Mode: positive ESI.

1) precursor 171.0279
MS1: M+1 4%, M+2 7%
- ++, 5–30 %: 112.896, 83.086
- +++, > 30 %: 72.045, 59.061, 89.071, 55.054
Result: Ion C3H8KN4O2+, likely [M+K]+ of C3H8N4O2; structure open. Another ion of the same compound would help confirm this. It comes off at 3.1 min. Energy setting: 35.
Assigned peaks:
- 59.061: C2H7N2+

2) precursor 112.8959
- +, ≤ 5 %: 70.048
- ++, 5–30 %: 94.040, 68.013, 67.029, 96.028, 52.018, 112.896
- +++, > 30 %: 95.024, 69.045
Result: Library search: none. Formula: undetermined. It comes off at 3.1 min. Energy setting: 35.

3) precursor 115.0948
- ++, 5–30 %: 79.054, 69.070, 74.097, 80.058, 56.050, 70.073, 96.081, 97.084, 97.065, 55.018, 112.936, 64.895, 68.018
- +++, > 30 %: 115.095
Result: Tentatively Caprolactam, OC1=NCCCCC1 (C6H11NO, [M+H]+). The selected precursor is its M+1 isotope peak. The spectrum may be mixed. It comes off at 3.1 min. Energy setting: 35.

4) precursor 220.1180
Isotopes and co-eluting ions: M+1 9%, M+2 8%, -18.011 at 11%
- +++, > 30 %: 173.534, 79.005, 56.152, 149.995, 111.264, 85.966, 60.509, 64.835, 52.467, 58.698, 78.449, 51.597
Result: Ion formula probably C9H18NO5+. Much of the strong signal is not assigned to this ion. It comes off at 3.2 min. Energy setting: 35.

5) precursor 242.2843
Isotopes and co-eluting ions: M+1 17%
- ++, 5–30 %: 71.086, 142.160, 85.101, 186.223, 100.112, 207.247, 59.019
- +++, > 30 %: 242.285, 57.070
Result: Tentatively Tetrabutylammonium, CCCC[N+](CCCC)(CCCC)CCCC (C16H36N, [M]+). Class: Organonitrogen compounds. This scan alone may not settle the call. It comes off at 3.1 min. Energy setting: 35.
Structure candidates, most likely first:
- Tetrabutylammonium, CCCC[N+](CCCC)(CCCC)CCCC as [M]+, p=56%
- dipentyl(dipropyl)azanium, CCCCC[N+](CCC)(CCC)CCCCC as [M]+, p=6%
- heptyl(tripropyl)azanium, CCCCCCC[N+](CCC)(CCC)CCC as [M]+, p=6%
- Hexadecylamine, CCCCCCCCCCCCCCCCN as [M+H]+, p=4%
- not listed, p=28%
Assigned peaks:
- 57.070: C4H9+
- 71.086: C5H11+
- 85.101: C6H13+
- 100.112: C6H14N+
- 142.160: C9H20N+
- 186.223: C12H28N+
- 242.285: C16H36N+ (precursor)

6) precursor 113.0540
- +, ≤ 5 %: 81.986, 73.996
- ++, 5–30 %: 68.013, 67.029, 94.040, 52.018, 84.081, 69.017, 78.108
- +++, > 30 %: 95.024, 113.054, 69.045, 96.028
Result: [M+H]+ of C4H5N3O, probably Cytosine, N=c1ccnc(O)[nH]1. The selected precursor is its M+1 isotope peak. The spectrum may be mixed. It comes off at 3.2 min. Energy setting: 35.

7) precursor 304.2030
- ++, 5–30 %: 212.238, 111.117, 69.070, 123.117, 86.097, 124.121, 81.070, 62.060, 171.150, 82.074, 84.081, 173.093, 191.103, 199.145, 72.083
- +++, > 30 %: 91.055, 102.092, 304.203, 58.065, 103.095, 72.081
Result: Ion C15H28NO5+, likely [M+H]+ of C15H27NO5; structure open. The selected precursor is its M+2 isotope peak. The spectrum may be mixed. It comes off at 3.1 min. Energy setting: 35.

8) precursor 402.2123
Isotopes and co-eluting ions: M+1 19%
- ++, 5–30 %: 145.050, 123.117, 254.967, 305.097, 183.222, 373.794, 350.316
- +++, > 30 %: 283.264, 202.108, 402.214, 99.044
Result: Ion C19H32NO8+, likely [M+H]+ of C19H31NO8; structure open. This scan alone may not settle the call. It comes off at 3.2 min. Energy setting: 35.
Structure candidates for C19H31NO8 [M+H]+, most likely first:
- CC1(C)CC(OC(=O)CCC(=O)O)CC(C)(C)N1CCOC(=O)CCC(=O)O (in silico), p=20%
- not listed, p=80%
Assigned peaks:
- 99.044: C5H7O2+
- 123.117: C9H15+
- 145.050: C6H9O4+
- 202.108: C9H16NO4+
- 402.214: C19H32NO8+ (precursor)

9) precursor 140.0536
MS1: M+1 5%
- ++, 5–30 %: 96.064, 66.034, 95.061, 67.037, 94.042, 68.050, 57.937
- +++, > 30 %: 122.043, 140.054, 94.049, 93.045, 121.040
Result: The ion is C6H7N2O2+. The selected precursor is its M+1 isotope peak. It comes off at 3.2 min. Energy setting: 35.

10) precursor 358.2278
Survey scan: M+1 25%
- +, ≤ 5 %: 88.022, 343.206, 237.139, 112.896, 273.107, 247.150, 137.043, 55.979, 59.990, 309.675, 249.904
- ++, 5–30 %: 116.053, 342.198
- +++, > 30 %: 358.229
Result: Ion C24H28N3+, likely [M]+ of C24H28N3; structure open. It comes off at 3.2 min. Energy setting: 35.

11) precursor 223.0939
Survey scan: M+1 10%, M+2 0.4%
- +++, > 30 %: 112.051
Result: The ion is C8H11N6O2+. Class: Diazines. It comes off at 3.2 min. Energy setting: 35.
Assigned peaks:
- 112.051: C4H6N3O+

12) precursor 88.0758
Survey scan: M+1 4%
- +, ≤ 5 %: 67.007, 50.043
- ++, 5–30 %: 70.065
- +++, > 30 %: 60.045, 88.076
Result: Ion C4H10NO+, likely [M+H]+ of C4H9NO; structure open. It comes off at 3.1 min. Energy setting: 35.
Structure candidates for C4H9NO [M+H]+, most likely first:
- N-ethylacetamide, CCNC(C)=O, p=30%
- Butyramide, CCCC(N)=O, p=12%
- [(2S,3S)-3-methylaziridin-2-yl]methanol, CC1NC1CO (in silico), p=4%
- not listed, p=54%
Assigned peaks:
- 60.045: C2H6NO+
- 70.065: C4H8N+
- 88.076: C4H10NO+ (precursor)

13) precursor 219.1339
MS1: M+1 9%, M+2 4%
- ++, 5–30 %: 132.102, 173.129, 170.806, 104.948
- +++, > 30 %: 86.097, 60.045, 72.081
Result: Ion C9H19N2O4+, likely [M+H]+ of C9H18N2O4; structure open. It comes off at 3.2 min. Energy setting: 35.
Structure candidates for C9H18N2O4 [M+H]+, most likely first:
- Serylleucine, CC(C)CC(NC(=O)C(N)CO)C(=O)O, p=30%
- Ser-Ile, CCC(C)C(NC(=O)C(N)CO)C(=O)O, p=13%
- not listed, p=57%
Assigned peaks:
- 60.045: C2H6NO+
- 72.081: C4H10N+
- 86.097: C5H12N+
- 132.102: C6H14NO2+
- 173.129: C8H17N2O2+

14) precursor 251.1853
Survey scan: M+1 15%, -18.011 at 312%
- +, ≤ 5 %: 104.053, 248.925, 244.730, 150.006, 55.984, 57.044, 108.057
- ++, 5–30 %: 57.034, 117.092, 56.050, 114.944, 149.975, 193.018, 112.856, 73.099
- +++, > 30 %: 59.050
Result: Tentatively Tetrapropylene glycol, CC(O)COC(C)COC(C)COC(C)CO (C12H26O5, [M+H]+). This scan alone may not settle the call. It comes off at 3.2 min. Energy setting: 35.
Structure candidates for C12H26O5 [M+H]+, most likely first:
- Tetrapropylene glycol, CC(O)COC(C)COC(C)COC(C)CO, p=60%
- CC(O)COC(C)COCC(C)OCC(C)O, p=6%
- CCC(O)OC(C)COCC(C)OC(O)CC, p=3%
- not listed, p=31%
Assigned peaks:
- 57.034: C3H5O+
- 59.050: C3H7O+
- 117.092: C6H13O2+

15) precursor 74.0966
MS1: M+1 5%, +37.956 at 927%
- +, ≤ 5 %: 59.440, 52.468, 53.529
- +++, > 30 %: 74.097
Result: Ion formula probably C4H12N+. This scan alone may not settle the call. It comes off at 3.2 min. Energy setting: 35.

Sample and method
Source: Vibrio cholerae
Mass spectrometer: Thermo Fusion Orbitrap
Genotype: wild type
Method: hilic pos
Material: bacterial cells
Strain: N16961 background
Sample: sample source: Bacterial origin
Title: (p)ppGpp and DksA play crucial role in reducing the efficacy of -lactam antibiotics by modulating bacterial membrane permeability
